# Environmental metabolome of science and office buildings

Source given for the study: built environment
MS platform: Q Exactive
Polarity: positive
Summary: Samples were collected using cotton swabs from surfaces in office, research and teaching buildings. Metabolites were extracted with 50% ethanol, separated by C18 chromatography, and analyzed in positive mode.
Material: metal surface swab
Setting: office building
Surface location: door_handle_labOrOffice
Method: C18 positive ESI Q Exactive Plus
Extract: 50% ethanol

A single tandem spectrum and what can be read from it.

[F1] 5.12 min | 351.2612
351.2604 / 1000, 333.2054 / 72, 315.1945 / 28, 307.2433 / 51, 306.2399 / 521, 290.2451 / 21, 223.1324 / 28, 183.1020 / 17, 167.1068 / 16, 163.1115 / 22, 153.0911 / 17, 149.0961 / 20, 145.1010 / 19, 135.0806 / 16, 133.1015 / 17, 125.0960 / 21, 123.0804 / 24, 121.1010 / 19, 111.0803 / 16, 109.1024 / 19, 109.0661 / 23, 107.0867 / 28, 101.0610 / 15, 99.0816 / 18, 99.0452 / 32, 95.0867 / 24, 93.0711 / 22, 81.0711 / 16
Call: Tentatively Lauroyl Lysine, CCCCCCCCCCCC(=O)NCCCCC(N)C(=O)O or a related isomer (C18H36N2O3, [M+Na]+). This ion alone may not settle the call.
Peak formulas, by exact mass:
  m/z 351.2604 C18H36N2NaO3+ precursor
  m/z 306.2399 C17H33NNaO2+ (CH3NO lost)
  m/z 163.1115 C11H15O+
  m/z 125.0960 C8H13O+
  m/z 123.0804 C8H11O+
